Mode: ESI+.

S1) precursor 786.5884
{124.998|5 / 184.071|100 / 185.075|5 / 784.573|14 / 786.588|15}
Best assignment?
Tentative composition C44H85NO8P+. Likely class: Glycerophospholipids. This scan alone may not settle the call. Estimated probability 0.88. RT = 969 s Collision energy 20.
Peaks: 124.998 = C2H6O4P+ | 184.071 = C5H15NO4P+ | 786.588 = C44H85NO8P+ (precursor)

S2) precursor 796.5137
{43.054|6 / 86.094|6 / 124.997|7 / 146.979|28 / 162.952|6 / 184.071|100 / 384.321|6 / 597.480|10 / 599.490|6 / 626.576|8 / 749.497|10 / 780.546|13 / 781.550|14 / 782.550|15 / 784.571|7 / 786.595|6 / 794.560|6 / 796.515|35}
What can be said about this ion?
By mass alone: 86.094 C5H12N+, 43.054 C3H7+. RT = 969 s Collision energy 20.

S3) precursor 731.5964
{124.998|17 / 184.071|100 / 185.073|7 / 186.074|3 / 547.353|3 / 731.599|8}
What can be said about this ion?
Composition C41H84N2O6P+; not identified further. Likely class: Sphingolipids. This scan alone may not settle the call. Estimated probability 0.94. RT = 969 s Collision energy 20.
Peaks: 184.071 = C5H15NO4P+ | 731.599 = C41H84N2O6P+ (precursor)

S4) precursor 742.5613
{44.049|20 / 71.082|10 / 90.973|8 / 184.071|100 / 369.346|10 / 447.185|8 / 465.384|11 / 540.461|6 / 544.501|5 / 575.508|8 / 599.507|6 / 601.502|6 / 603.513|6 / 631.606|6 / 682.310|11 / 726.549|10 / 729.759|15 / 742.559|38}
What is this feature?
Likely formula C42H80NO7P ([M+H]+, ion C42H81NO7P+). Likely class: Glycerophospholipids. This scan alone may not settle the call. Estimated probability 0.75. RT = 970 s Collision energy 20.
Peaks: 44.049 = C2H6N+ | 184.071 = C5H15NO4P+ | 369.346 = C27H45+

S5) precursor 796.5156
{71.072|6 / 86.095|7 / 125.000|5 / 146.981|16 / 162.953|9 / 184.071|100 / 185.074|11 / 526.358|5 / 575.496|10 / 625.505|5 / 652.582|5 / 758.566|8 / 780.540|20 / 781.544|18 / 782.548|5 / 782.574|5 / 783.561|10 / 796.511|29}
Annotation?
Probably PC 34:2, C42H80NO8P, as [M+K]+. This ion alone may not settle the call. Estimated probability 0.82. The spectrum may be mixed. RT = 970 s Collision energy 20.
Peaks: 86.095 = C5H12N+ | 162.953 = C2H5KO4P+

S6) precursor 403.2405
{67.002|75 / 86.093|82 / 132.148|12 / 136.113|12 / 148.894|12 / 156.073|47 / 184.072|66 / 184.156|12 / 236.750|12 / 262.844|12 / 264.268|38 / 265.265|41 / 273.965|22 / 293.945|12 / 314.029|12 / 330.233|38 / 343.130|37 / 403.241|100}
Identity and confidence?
By mass alone: 136.113 C9H14N+, 132.148 C6H18N3+. RT = 971 s Collision energy 20.

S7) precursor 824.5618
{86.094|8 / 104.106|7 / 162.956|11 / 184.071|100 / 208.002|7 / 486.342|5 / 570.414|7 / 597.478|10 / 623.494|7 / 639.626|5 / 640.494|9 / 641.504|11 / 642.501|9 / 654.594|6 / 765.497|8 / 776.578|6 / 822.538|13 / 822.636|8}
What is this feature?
By mass alone: 104.106 C5H14NO+, 86.094 C5H12N+. RT = 971 s Collision energy 20.

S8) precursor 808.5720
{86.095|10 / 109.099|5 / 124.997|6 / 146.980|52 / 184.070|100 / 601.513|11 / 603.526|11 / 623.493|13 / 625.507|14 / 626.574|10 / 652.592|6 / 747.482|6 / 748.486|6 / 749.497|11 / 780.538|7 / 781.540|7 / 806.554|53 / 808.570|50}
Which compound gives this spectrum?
Neutral losses: C3H9N to 749.497. By mass alone: 86.095 C5H12N+. RT = 971 s Collision energy 20.

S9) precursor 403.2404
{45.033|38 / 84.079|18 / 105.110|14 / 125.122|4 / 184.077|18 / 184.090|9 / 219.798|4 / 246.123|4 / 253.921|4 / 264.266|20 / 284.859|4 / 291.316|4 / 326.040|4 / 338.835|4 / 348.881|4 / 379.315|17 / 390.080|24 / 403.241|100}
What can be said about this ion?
By mass alone: 84.079 C5H10N+, 45.033 C2H5O+. Often a marker: 84.079 (lysine or pipecolate immonium); isomers are possible. RT = 972 s Collision energy 20.

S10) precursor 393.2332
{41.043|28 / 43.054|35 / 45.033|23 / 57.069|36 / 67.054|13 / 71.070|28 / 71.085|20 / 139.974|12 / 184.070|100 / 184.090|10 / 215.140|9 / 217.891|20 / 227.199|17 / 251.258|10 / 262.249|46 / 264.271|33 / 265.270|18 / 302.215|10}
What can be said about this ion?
By mass alone: 71.085 C5H11+, 57.069 C4H9+, 45.033 C2H5O+, 43.054 C3H7+. RT = 972 s Collision energy 20.

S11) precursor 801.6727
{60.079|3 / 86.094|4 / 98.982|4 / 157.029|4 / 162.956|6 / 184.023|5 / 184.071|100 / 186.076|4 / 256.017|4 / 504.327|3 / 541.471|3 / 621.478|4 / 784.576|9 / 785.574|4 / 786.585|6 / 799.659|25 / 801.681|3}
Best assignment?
A weak lead: SM 41:2;O2, C46H91N2O6P, [M+H]+. The selected precursor is its M+2 isotope peak. Estimated probability 0.66. RT = 973 s Collision energy 20.

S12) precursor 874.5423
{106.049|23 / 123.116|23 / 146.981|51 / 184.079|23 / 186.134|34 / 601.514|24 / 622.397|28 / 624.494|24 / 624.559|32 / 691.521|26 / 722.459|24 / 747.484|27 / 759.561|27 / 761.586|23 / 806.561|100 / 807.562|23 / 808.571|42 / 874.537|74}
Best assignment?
By mass alone: 106.049 C3H8NO3+. RT = 973 s Collision energy 20.

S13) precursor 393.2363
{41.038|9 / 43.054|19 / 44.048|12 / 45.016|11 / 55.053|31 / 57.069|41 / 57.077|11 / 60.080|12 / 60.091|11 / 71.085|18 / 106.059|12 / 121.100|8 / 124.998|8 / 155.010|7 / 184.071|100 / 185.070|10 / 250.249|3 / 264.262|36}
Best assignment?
By mass alone: 71.085 C5H11+, 60.080 C3H10N+, 57.069 C4H9+, 55.053 C4H7+, 44.048 C2H6N+, 43.054 C3H7+, 41.038 C3H5+. RT = 973 s Collision energy 20.

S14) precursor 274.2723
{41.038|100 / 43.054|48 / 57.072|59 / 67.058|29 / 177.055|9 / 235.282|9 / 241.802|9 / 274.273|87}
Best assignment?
Composition C16H36NO2+; not identified further. This scan alone may not settle the call. Estimated probability 0.98. RT = 973 s Collision energy 20.
Ranked candidates: Lauryldiethanolamine, CCCCCCCCCCCCN(CCO)CCO as [M+H]+: 0.23 | bis(2-hydroxyethyl)-methyl-undecylazanium, CCCCCCCCCCC[N+](C)(CCO)CCO as [M]+: 0.08 | Palmitic acid, CCCCCCCCCCCCCCCC(=O)O as [M+NH4]+: 0.04 | dihexyl-bis(2-hydroxyethyl)azanium, CCCCCC[N+](CCO)(CCO)CCCCCC as [M]+: 0.04 | CCCCCCCCCCCC[N+](C)(CO)CCO as [M]+ (in silico): 0.03 | other: 0.58
Peaks: 41.038 = C3H5+ | 43.054 = C3H7+ | 274.273 = C16H36NO2+ (precursor)

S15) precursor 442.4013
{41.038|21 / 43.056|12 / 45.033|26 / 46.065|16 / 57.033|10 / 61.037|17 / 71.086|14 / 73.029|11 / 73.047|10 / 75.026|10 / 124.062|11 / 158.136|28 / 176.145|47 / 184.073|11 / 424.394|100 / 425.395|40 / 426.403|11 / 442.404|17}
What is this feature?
Neutral losses: H2O to 424.394. By mass alone: 73.029 C3H5O2+, 71.086 C5H11+, 57.033 C3H5O+, 46.065 C2H8N+, 45.033 C2H5O+, 43.056 C3H7+, 41.038 C3H5+. RT = 974 s Collision energy 20.

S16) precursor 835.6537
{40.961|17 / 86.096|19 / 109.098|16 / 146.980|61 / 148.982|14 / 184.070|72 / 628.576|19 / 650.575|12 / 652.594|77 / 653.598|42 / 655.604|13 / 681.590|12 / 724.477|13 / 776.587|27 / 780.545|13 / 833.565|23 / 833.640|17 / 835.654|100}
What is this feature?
Tentative composition C47H93N2NaO6P+. This scan alone may not settle the call. Estimated probability 0.72. RT = 974 s Collision energy 20.
Peaks: 86.096 = C5H12N+ | 776.587 = C44H84NNaO6P+ (C3H9N lost) | 835.654 = C47H93N2NaO6P+ (precursor)

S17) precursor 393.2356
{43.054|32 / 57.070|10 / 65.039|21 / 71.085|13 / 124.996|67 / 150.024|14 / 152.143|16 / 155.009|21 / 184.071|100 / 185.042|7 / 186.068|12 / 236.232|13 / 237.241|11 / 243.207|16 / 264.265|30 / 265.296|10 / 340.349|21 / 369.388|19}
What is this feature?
Tentative formulas, best first: C21H33N2O5+, score 0.16. By mass alone: 152.143 C10H18N+, 71.085 C5H11+, 57.070 C4H9+, 43.054 C3H7+. RT = 974 s Collision energy 20.

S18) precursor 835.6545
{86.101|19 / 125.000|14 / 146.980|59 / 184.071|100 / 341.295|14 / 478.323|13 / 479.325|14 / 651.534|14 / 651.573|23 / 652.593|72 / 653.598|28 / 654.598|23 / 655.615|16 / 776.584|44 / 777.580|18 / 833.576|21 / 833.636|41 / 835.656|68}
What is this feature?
Tentative composition C47H93N2NaO6P+. This scan alone may not settle the call. Estimated probability 0.72. RT = 974 s Collision energy 20.
Peaks: 776.584 = C44H84NNaO6P+ (C3H9N lost) | 777.580 = C43H83N2NaO6P+ (C4H10 lost) | 835.656 = C47H93N2NaO6P+ (precursor)

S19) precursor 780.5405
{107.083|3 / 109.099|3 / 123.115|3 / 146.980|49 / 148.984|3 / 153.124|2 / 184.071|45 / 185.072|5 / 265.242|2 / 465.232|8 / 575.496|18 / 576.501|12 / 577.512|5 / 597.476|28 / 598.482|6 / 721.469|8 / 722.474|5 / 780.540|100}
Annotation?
Tentative composition C42H80NNaO8P+. Likely class: Glycerophospholipids. Estimated probability 0.64. RT = 975 s Collision energy 20.
Peaks: 146.980 = C2H5NaO4P+ | 153.124 = C8H18NaO+ | 465.232 = C23H39NaO6P+ | 721.469 = C39H71NaO8P+ (C3H9N lost) | 722.474 = C38H70NNaO8P+ (C4H10 lost) | 780.540 = C42H80NNaO8P+ (precursor)

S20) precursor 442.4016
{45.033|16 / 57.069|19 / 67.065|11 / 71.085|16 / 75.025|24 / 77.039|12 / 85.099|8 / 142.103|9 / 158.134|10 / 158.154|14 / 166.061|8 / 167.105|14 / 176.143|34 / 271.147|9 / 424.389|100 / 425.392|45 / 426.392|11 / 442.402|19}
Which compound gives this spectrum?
Neutral losses: H2O to 424.389. By mass alone: 85.099 C6H13+, 71.085 C5H11+, 57.069 C4H9+, 45.033 C2H5O+. RT = 975 s Collision energy 20.

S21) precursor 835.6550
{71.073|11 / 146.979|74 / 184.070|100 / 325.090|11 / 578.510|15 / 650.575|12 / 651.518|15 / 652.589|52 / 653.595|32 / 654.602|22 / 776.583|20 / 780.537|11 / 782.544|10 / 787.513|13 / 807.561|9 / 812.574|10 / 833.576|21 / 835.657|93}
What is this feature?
Tentative composition C47H93N2NaO6P+. This scan alone may not settle the call. Estimated probability 0.72. RT = 975 s Collision energy 20.
Peaks: 776.583 = C44H84NNaO6P+ (C3H9N lost) | 835.657 = C47H93N2NaO6P+ (precursor)

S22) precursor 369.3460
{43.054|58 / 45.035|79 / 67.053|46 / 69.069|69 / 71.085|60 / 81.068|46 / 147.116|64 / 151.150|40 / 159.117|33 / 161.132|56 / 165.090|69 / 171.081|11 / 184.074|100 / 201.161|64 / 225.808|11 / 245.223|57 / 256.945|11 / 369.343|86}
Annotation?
Tentative formulas, best first: C22H45N2O2+, score 0.61. The first would be C22H44N2O2 as [M+H]+. Under C22H45N2O2+: fragments: 245.223 C13H29N2O2+, 201.161 C15H21+, 165.090 C10H13O2+, 161.132 C12H17+, 159.117 C12H15+, 147.116 C11H15+, 81.068 C6H9+, 71.085 C5H11+, 69.069 C5H9+, 67.053 C5H7+, 45.035 C2H5O+, 43.054 C3H7+. RT = 975 s Collision energy 20.

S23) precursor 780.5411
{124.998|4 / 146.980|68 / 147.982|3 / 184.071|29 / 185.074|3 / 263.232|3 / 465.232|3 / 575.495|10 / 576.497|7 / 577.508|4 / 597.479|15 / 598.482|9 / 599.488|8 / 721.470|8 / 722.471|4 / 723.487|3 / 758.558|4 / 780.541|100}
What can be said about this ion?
A weak lead: PC 34:2, C42H80NO8P, [M+Na]+. Estimated probability 0.66. RT = 975 s Collision energy 20.
Peaks: 146.980 = C2H5NaO4P+ | 721.470 = C39H71NaO8P+ (C3H9N lost) | 780.541 = C42H80NNaO8P+ (precursor)

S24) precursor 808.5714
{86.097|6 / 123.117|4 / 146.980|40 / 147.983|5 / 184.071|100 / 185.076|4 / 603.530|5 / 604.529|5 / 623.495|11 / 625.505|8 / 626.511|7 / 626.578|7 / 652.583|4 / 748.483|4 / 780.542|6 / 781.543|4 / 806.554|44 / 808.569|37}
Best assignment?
A weak lead: PC 38:6, C46H80NO8P, [M+H]+. The selected precursor is its M+2 isotope peak. Estimated probability 0.61. RT = 975 s Collision energy 20.

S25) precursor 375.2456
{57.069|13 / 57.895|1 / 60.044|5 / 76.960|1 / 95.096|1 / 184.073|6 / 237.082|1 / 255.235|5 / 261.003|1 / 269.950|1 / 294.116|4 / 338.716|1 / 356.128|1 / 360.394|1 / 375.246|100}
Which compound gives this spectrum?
By mass alone: 60.044 C2H6NO+, 57.069 C4H9+. RT = 975 s Collision energy 20.

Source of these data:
Sample origin: Homo sapiens
Acquired on: Bruker TIMS tof MS
Preparation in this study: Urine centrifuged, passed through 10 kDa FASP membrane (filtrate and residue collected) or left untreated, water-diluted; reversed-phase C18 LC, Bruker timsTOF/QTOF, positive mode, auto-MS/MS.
Material: urine
Extract: FASP filtrate
Sample metadata: sample source: Urine; factor: Metabolite peak Area; chromatography: Reversed phase; Bruker Intensity Solo 1.8 C18-2 (2.1 × 100 mm 1.8 μm 90 Å)
Dataset: Evaluation of FASP protocol for a mass spectrometry based multiomics analysis of urine sample
Accession: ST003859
